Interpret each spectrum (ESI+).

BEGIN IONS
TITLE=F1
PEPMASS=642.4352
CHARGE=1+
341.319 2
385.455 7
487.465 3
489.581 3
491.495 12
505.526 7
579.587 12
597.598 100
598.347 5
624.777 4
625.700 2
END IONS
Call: Composition C38H60NO7+; not identified further. This scan alone may not settle the call. Some main peaks are unassigned, so the spectrum may be mixed. RT 2222 s.

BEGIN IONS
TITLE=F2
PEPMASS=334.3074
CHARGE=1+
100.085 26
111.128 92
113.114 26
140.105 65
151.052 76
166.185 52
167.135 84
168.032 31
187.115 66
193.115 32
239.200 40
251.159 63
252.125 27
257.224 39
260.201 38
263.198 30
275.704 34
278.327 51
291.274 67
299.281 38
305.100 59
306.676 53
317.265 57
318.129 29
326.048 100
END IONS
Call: Tentative composition C22H40NO+. This scan alone may not settle the call. RT 2218 s.

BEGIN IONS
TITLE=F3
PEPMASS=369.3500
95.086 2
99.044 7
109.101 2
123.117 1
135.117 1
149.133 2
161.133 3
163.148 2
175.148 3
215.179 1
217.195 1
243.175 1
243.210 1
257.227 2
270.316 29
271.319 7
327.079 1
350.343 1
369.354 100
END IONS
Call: By mass alone: 163.148 C12H19+, 161.133 C12H17+, 149.133 C11H17+, 109.101 C8H13+, 95.086 C7H11+. RT 2226 s.

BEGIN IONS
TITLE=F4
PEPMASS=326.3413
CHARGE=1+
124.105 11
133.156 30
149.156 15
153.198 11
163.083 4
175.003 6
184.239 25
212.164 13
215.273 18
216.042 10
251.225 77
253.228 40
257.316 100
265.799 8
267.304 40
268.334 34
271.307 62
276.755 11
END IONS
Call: Composition C21H44NO+; not identified further. This scan alone may not settle the call. Some main peaks are unassigned, so the spectrum may be mixed. RT 2221 s.

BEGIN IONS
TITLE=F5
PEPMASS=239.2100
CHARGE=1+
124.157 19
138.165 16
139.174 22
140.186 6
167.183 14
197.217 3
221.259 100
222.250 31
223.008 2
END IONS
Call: Composition C14H27N2O+; not identified further. This scan alone may not settle the call. Some main peaks are unassigned, so the spectrum may be mixed. RT 2217 s.

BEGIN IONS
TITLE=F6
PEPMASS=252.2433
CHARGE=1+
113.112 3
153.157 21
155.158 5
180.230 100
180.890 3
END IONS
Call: Composition C15H30N3+; not identified further. This scan alone may not settle the call. Some main peaks are unassigned, so the spectrum may be mixed. RT 2226 s.

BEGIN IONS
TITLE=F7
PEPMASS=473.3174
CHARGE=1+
305.130 3
356.388 3
361.192 37 C21H30O3P+
417.255 100 C25H38O3P+ (loss of C4H8)
473.318 18 C29H46O3P+ precursor
END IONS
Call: Likely formula C29H45O3P ([M+H]+, ion C29H46O3P+). RT 2229 s.
Chance of each structure for C29H45O3P [M+H]+: CC(C)(C)c1ccc(OP(C)(=O)Oc2ccc(C(C)(C)C)cc2C(C)(C)C)c(C(C)(C)C)c1 30%; bis(2,4-ditert-butylphenyl) methyl phosphite, COP(Oc1ccc(C(C)(C)C)cc1C(C)(C)C)Oc1ccc(C(C)(C)C)cc1C(C)(C)C 11%; Cc1cc(C(C)(C)C)c(OP(O)Oc2ccc(C(C)(C)C)cc2C(C)(C)C)c(C(C)(C)C)c1 4%; Cc1cc(C(C)(C)C)cc(C(C)(C)C)c1OP(O)Oc1ccc(C(C)(C)C)cc1C(C)(C)C 3%; not listed 52%

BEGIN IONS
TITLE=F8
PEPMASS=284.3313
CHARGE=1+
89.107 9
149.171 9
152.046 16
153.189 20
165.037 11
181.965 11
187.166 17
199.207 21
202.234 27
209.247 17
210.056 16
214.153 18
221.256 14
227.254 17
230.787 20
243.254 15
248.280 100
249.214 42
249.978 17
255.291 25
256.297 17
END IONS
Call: Tentative composition C19H42N+. Some main peaks are unassigned, so the spectrum may be mixed. RT 2228 s.

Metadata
Source: Homo sapiens
Acquired on: LTQ Orbitrap Velos
Treatment: icMERS-CoV infection
Time: 0 h
Method: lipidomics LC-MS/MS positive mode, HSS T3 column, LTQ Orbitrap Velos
Material: primary human airway epithelial cells
Study: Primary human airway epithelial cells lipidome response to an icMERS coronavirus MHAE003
